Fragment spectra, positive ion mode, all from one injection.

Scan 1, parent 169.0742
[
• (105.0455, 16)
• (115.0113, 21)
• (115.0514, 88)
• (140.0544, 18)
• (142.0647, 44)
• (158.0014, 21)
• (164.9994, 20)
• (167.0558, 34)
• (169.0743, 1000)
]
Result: C11H9N2+; most likely C11H8N2 as [M+H]+. No structure assigned. Retention 152 s.

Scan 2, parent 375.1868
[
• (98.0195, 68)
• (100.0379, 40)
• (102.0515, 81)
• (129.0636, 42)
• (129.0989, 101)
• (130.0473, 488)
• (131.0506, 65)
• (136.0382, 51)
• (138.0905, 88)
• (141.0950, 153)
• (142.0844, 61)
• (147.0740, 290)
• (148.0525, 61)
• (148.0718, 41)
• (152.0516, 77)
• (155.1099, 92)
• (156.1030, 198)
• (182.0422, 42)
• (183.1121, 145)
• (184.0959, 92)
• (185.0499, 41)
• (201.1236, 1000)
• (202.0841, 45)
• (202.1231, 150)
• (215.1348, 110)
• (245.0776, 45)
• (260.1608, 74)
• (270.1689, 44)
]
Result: C15H27N4O7+; most likely C15H26N4O7 as [M+H]+. No structure assigned. A better scan would help confirm this. (p = 0.92). Retention 29 s.
Structure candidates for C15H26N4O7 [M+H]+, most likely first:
  Asp-Ile-Gln, CCC(C)C(NC(=O)C(N)CC(=O)O)C(=O)NC(CCC(N)=O)C(=O)O: 9%
  Asp-Leu-Gln, CC(C)CC(NC(=O)C(N)CC(=O)O)C(=O)NC(CCC(N)=O)C(=O)O: 7%
  Leu-Asp-Gln, CC(C)CC(N)C(=O)NC(CC(=O)O)C(=O)NC(CCC(N)=O)C(=O)O: 3%
  none of these: 81%
Annotated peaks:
  129.0636 C5H9N2O2+
  136.0382 C7H6NO2+
  138.0905 C8H12NO+
  142.0844 C7H12NO2+
  147.0740 C5H11N2O3+
  183.1121 C9H15N2O2+ (loss of C6H12N2O5)
  184.0959 C9H14NO3+ (loss of C6H13N3O4)
  201.1236 C9H17N2O3+ (loss of C6H10N2O4)
  202.0841 C12H12NO2+ (loss of C3H15N3O5)
  202.1231 C13H16NO+ (loss of C2H11N3O6)
  270.1689 C14H24NO4+ (loss of CH3N3O3)

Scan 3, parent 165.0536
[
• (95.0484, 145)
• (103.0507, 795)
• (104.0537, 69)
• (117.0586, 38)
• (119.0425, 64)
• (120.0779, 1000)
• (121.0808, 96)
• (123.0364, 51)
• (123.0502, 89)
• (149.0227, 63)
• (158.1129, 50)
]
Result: Ion formula probably C9H9O3+. Another ion of the same compound would help confirm this. Much of the strong signal is not assigned to this ion. Retention 21 s.

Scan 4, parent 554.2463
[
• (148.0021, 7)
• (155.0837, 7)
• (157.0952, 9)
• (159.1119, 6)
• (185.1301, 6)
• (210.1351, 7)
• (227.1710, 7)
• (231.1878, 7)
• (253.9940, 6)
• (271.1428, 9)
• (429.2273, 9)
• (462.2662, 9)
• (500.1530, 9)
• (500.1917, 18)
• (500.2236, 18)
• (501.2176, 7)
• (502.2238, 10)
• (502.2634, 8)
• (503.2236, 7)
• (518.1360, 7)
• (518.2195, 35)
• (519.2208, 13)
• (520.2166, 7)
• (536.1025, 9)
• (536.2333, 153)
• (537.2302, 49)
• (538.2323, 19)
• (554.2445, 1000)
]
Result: Ion formula probably C29H36N3O8+. A better scan would help confirm this. (p = 0.75). Retention 258 s.
Annotated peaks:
  155.0837 C12H11+
  157.0952 C7H13N2O2+
  159.1119 C7H15N2O2+
  185.1301 C14H17+
  271.1428 C16H19N2O2+
  500.2236 C27H34NO8+ (loss of C2H2N2)
  501.2176 C26H33N2O8+ (loss of C3H3N)
  518.2195 C29H32N3O6+ (loss of 2 H2O)
  536.2333 C29H34N3O7+ (loss of H2O)
  554.2445 C29H36N3O8+ precursor

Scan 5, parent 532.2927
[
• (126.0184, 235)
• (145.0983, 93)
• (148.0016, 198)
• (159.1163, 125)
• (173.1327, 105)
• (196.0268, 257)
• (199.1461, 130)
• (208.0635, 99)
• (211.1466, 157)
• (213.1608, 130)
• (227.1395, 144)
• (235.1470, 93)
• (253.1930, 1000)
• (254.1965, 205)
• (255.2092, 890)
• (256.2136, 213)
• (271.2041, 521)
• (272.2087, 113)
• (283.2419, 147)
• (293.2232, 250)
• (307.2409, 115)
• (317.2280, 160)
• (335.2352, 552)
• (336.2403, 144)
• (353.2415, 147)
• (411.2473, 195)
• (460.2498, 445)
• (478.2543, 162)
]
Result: C26H46NO8S+; most likely C26H45NO8S as [M+H]+. No structure assigned. (p = 0.89). Retention 240 s.
Annotated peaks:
  126.0184 C5H4NO3+
  159.1163 C12H15+
  196.0268 C5H10NO5S+
  199.1461 C15H19+
  208.0635 C7H14NO4S+
  211.1466 C16H19+
  213.1608 C16H21+
  227.1395 C16H19O+
  235.1470 C18H19+
  253.1930 C19H25+
  255.2092 C19H27+
  353.2415 C24H33O2+ (loss of C2H13NO6S)
  460.2498 C26H38NO4S+ (loss of H8O4)

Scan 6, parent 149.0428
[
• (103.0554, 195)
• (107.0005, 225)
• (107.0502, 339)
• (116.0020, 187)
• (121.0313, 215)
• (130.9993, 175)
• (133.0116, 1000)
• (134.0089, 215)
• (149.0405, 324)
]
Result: Ion formula probably C4H6N4NaO+. A better scan would help confirm this. Much of the strong signal is not assigned to this ion. Retention 188 s.

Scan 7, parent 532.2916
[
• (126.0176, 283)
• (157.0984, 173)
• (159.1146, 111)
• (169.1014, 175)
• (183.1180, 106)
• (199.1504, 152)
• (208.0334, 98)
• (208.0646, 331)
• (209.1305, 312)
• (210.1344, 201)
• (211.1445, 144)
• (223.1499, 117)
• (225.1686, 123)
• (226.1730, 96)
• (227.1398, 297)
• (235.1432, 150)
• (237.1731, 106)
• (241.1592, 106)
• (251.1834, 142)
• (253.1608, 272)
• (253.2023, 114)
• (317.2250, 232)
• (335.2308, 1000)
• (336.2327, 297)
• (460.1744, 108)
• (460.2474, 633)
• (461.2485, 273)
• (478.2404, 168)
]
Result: C26H46NO8S+; most likely C26H45NO8S as [M+H]+. No structure assigned. (p = 0.77). Retention 214 s.
Structure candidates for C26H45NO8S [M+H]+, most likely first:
  CC(CCC(=O)NCCS(=O)(=O)O)C1CCC2C3C(O)CC4C(O)C(O)CCC4(C)C3CC(O)C12C: 23%
  CC(CCC(=O)NCCS(=O)(=O)O)C1CCC2(O)C3C(O)CC4CC(O)CC(O)C4(C)C3CCC12C: 6%
  CCC12CCC(O)CC1C(O)C(O)C1C3CCC(C(C)CCC(=O)NCCS(=O)(=O)O)C3C(O)CC12: 6%
  none of these: 65%
Annotated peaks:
  126.0176 C5H4NO3+
  157.0984 C12H13+
  159.1146 C12H15+
  169.1014 C13H13+
  183.1180 C11H19S+
  199.1504 C12H23S+
  209.1305 C16H17+
  211.1445 C16H19+
  227.1398 C16H19O+
  335.2308 C24H31O+ (loss of C2H15NO7S)
  460.2474 C26H38NO4S+ (loss of H8O4)
  478.2404 C22H40NO8S+ (loss of C4H6)

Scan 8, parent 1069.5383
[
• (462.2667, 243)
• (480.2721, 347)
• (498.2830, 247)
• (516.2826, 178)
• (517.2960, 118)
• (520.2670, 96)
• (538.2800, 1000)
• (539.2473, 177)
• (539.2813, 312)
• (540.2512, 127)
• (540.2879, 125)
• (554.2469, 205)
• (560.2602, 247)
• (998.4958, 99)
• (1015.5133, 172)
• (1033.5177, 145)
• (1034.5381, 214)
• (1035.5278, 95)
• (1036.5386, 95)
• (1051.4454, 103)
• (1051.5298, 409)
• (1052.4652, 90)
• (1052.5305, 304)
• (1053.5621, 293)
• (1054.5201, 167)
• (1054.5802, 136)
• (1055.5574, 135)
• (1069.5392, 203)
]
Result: Composition C52H90KN2O14S2+; not identified further. Another ion of the same compound would help confirm this. Much of the strong signal is not assigned to this ion. Retention 261 s.

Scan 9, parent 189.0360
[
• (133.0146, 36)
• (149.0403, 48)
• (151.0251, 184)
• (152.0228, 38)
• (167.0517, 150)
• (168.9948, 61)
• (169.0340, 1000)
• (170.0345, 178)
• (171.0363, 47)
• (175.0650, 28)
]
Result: Ion formula probably C5H10NaO6+. Another ion of the same compound would help confirm this. Much of the strong signal is not assigned to this ion. Retention 188 s.

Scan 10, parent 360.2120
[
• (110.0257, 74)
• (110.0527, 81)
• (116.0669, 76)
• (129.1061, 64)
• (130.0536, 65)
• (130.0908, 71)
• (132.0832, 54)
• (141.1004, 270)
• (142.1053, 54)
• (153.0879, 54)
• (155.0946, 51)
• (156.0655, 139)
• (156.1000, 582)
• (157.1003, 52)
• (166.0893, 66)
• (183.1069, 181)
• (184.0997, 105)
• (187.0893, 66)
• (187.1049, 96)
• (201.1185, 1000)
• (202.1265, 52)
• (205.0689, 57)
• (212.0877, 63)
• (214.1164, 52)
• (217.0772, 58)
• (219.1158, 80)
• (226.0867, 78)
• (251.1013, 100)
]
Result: Composition C16H30N3O6+; not identified further. A better scan would help confirm this. Much of the strong signal is not assigned to this ion. Retention 174 s.

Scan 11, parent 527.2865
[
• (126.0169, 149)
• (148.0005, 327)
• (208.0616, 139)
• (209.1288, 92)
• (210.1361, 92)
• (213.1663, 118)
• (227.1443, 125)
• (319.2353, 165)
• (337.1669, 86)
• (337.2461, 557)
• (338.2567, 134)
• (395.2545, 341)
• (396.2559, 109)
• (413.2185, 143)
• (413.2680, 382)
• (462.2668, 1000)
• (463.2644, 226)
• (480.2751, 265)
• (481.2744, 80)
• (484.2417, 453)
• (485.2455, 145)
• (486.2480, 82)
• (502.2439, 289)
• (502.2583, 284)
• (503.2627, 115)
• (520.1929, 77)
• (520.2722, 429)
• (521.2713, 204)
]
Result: Ion formula probably C27H43O10+. A better scan would help confirm this. Much of the strong signal is not assigned to this ion. Retention 260 s.

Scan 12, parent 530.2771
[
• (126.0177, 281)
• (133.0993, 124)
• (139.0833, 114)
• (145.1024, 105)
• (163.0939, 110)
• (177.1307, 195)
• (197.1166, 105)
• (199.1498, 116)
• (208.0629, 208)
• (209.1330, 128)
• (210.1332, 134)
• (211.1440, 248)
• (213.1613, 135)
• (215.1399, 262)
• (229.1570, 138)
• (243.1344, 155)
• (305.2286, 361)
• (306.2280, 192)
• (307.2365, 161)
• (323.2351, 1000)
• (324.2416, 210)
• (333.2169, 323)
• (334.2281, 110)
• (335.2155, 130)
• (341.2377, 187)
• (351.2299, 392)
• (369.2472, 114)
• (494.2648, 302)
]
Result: Ion formula probably C26H44NO8S+. (p = 0.56). Retention 220 s.
Annotated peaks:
  133.0993 C10H13+
  145.1024 C8H17S+
  163.0939 C7H15O4+
  177.1307 C9H21OS+
  197.1166 C11H17O3+
  199.1498 C12H23S+
  208.0629 C7H14NO4S+
  210.1332 C8H20NO5+
  213.1613 C16H21+
  215.1399 C15H19O+
  229.1570 C16H21O+
  243.1344 C16H19O2+
  306.2280 C15H32NO5+
  307.2365 C23H31+
  333.2169 C24H29O+ (loss of C2H15NO7S)
  369.2472 C17H37O8+ (loss of C9H7NS)

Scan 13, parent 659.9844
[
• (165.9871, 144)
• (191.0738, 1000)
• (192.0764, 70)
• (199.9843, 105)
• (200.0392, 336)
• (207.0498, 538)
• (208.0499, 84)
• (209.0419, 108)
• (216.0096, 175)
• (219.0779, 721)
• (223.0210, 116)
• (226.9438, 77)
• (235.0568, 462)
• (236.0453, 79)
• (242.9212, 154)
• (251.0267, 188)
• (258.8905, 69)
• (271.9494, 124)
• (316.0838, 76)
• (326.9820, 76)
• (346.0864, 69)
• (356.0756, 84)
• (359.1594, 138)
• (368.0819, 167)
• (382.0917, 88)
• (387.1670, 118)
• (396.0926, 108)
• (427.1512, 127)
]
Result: Reads as inorganic or metal-containing ion. A better scan would help confirm this. (p = 0.75). Retention 14 s.

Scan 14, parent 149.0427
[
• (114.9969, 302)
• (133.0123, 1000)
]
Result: Ion formula probably C4H6N4NaO+. A better scan would help confirm this. (p = 0.77). Retention 189 s.

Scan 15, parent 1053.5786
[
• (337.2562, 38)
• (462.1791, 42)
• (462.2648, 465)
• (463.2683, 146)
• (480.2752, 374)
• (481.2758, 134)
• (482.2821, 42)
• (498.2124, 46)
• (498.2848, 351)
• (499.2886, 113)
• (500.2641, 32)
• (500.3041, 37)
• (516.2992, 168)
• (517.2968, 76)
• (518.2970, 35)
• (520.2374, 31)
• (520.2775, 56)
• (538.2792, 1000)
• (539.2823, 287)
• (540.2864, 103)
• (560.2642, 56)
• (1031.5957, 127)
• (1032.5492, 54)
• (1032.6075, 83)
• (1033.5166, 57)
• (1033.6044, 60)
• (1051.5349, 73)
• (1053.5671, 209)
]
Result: Composition C52H90N2NaO14S2+; not identified further. Retention 255 s.

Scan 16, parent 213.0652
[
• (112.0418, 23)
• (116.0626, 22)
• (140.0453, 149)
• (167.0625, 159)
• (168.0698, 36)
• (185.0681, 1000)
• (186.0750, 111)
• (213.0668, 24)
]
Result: C12H9N2O2+; most likely C12H8N2O2 as [M+H]+. No structure assigned. A better scan would help confirm this. (p = 0.80). Retention 155 s.
Structure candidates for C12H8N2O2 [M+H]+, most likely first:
  9H-beta-carboline-3-carboxylic acid, O=C(O)c1cc2c3ccccc3nc-2c[nH]1: 11%
  9H-pyrido[3,4-b]indole-3-carboxylic acid, O=C(O)c1cc2c(cn1)[nH]c1ccccc12: 4%
  none of these: 85%
Annotated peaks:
  185.0681 C11H9N2O+ (loss of CO)

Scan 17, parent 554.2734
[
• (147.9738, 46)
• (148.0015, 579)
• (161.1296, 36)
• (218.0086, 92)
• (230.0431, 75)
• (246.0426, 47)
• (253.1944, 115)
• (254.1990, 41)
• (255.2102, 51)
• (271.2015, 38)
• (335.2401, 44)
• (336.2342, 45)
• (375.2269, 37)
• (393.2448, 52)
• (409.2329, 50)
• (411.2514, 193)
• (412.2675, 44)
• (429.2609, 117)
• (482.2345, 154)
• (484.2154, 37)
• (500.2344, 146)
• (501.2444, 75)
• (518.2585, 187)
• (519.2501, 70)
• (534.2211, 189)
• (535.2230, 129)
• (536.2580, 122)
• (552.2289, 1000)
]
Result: C26H45NNaO8S+; most likely C26H45NO8S as [M+Na]+. No structure assigned. Retention 239 s.

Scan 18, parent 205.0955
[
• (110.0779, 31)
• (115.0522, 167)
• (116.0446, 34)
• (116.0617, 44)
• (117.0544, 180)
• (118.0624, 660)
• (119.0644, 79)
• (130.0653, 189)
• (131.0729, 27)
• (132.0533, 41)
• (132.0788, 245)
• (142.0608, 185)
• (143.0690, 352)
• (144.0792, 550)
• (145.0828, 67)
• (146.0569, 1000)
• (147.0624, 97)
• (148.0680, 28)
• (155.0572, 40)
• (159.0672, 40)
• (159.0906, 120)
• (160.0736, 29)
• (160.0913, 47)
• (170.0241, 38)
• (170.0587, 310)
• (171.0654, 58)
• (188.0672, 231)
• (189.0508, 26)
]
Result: Ion formula probably C11H13N2O2+. A better scan would help confirm this. Much of the strong signal is not assigned to this ion. Retention 54 s.

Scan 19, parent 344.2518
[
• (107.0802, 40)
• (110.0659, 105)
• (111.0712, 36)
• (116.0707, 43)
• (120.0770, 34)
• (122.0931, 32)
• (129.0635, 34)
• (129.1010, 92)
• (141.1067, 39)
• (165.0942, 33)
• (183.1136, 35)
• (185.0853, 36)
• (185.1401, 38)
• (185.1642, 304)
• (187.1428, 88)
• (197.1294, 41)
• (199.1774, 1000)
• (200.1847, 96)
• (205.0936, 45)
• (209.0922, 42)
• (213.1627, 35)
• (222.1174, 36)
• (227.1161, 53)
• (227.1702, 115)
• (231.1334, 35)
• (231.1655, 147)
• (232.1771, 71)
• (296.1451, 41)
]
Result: C17H34N3O4+; most likely C17H33N3O4 as [M+H]+. No structure assigned. (p = 0.78). Retention 183 s.
Structure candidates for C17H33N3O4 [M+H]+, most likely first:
  Leu-Leu-Val, CC(C)CC(N)C(=O)NC(CC(C)C)C(=O)NC(C(=O)O)C(C)C: 23%
  Ile-Ile-Val, CCC(C)C(N)C(=O)NC(C(=O)NC(C(=O)O)C(C)C)C(C)CC: 16%
  Ile-Leu-Val, CCC(C)C(N)C(=O)NC(CC(C)C)C(=O)NC(C(=O)O)C(C)C: 6%
  Leu-Ile-Val, CCC(C)C(NC(=O)C(N)CC(C)C)C(=O)NC(C(=O)O)C(C)C: 4%
  none of these: 51%
Annotated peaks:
  116.0707 C5H10NO2+
  129.1010 C6H13N2O+
  185.1642 C10H21N2O+ (loss of C7H13NO3)
  187.1428 C9H19N2O2+ (loss of C8H15NO2)
  197.1294 C15H17+ (loss of C2H17N3O4)
  199.1774 C11H23N2O+ (loss of C6H11NO3)
  232.1771 C14H22N3+ (loss of C3H12O4)

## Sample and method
Source given for the study: animalia
MS platform: maXis
Preparation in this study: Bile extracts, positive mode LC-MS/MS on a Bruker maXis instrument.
Material: bile
Method: positive mode LC-MS/MS, maXis
Title: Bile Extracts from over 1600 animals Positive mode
